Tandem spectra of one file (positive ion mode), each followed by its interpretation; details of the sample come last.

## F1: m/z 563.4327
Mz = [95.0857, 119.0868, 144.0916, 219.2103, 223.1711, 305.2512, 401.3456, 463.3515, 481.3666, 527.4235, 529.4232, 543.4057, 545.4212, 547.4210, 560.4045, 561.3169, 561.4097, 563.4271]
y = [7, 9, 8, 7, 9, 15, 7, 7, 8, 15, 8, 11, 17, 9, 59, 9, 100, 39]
Tentative composition C34H59O6+. Observed at 10.2 min.

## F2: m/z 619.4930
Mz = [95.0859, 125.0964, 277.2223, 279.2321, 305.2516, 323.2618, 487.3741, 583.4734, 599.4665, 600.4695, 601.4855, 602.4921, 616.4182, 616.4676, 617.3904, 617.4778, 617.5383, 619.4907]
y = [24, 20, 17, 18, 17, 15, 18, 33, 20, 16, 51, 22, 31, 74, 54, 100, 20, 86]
Tentative composition C38H67O6+. A better scan would help confirm this. Observed at 10.4 min.

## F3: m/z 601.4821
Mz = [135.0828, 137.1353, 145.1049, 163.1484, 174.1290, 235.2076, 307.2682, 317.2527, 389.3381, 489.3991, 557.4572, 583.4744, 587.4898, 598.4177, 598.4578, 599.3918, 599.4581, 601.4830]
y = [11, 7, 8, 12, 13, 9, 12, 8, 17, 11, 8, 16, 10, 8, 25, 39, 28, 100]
Tentative composition C38H65O5+. Another ion of the same compound would help confirm this. Observed at 11.0 min.

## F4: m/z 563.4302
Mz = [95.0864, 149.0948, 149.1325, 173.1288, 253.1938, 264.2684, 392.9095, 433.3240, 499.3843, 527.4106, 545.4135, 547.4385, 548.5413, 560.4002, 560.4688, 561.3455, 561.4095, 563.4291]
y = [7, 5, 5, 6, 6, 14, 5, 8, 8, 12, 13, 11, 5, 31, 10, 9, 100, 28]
Losses from the precursor: 2 H2O to 527.4106. Small ions: 95.0864 C7H11+. No formula scored well. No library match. Observed at 11.0 min.

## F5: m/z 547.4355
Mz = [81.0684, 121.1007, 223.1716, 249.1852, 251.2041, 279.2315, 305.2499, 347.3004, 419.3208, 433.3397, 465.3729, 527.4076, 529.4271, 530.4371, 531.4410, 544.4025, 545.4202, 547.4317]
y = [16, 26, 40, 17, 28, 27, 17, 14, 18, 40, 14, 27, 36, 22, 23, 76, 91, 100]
Losses from the precursor: H2O to 529.4271. No formula scored well. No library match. Observed at 11.3 min.

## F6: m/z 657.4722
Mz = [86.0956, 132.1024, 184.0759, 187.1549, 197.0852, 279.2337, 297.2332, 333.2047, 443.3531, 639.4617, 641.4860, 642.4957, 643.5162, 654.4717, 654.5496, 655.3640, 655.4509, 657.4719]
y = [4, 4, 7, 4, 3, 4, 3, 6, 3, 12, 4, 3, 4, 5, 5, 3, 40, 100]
Losses from the precursor: H2O to 639.4617. Small ions: 86.0956 C5H12N+. Candidate ion formulas, none certain: C35H65N2O9+ (score 0.25, explains 65%). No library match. Observed at 11.4 min.

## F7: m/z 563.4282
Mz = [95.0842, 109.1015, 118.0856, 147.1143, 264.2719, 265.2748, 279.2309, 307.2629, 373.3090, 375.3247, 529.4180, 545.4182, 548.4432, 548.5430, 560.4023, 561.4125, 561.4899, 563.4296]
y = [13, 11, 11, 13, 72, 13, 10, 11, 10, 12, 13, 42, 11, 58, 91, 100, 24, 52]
Losses from the precursor: H2O to 545.4182. Small ions: 118.0856 C5H12NO2+. Candidate ion formulas, none certain: C29H59N2O8+ (score 0.44, explains 65%). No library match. Observed at 11.4 min.

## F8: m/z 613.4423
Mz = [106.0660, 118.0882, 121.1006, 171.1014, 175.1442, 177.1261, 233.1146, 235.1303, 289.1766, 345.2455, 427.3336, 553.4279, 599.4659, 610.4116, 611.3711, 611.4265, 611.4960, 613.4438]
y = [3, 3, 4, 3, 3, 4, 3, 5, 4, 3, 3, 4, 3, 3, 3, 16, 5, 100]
Small ions: 118.0882 C5H12NO2+, 106.0660 C7H8N+. No formula scored well. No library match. Observed at 11.5 min.

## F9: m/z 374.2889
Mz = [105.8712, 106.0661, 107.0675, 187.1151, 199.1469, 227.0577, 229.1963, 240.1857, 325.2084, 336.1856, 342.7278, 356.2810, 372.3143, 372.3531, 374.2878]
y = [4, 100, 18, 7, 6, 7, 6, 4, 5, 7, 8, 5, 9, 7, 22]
Small ions: 106.0661 C7H8N+. Candidate ion formulas, none certain: C20H40NO5+ (score 0.30, explains 32%). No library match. Observed at 12.4 min.

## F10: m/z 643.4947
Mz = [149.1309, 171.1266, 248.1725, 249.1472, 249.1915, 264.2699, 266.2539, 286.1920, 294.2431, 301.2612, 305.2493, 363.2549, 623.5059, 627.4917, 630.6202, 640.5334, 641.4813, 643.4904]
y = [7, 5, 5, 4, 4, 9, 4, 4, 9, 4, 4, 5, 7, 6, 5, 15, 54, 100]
Tentative composition C38H68NaO6+. A better scan would help confirm this. Observed at 12.8 min.

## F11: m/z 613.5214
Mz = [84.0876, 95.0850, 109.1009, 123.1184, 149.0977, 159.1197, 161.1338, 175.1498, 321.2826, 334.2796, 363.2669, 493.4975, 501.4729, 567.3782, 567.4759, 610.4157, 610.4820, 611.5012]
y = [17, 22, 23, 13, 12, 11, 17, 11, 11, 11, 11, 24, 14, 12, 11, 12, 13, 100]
Tentative composition C40H69O4+. Observed at 13.4 min.

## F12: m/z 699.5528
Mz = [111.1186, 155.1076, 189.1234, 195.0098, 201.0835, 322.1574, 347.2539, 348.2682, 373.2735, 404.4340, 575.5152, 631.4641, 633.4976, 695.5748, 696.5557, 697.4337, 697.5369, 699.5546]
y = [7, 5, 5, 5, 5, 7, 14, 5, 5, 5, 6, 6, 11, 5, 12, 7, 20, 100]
Small ions: 111.1186 C8H15+. No formula scored well. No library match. Observed at 14.3 min.

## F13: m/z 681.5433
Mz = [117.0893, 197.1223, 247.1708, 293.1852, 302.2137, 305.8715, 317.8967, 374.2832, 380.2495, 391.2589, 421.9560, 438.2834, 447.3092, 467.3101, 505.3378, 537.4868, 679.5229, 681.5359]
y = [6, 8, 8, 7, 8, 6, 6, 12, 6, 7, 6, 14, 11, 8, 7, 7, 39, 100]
Candidate ion formulas, none certain: C39H73N2O7+ (score 0.15, explains 66%). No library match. Observed at 14.5 min.

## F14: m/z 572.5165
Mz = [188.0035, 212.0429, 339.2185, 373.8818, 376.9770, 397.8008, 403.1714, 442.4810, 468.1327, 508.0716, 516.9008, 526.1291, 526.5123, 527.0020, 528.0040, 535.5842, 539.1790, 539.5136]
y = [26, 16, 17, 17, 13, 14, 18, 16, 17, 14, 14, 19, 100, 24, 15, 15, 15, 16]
Losses from the precursor: CH2O2 to 526.5123. No formula scored well. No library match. Observed at 15.0 min.

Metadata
Species: Mus musculus
Mass spectrometer: maXis
Health: obese, CD8KO
Method: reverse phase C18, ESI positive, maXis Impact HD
Antibiotics: none
Extract: ethanol-water (9:1)
Time: 6 months
Material: feces
Treatment: high-fat diet
Strain: C57Bl/6
Genotype: Cd8a knockout
Data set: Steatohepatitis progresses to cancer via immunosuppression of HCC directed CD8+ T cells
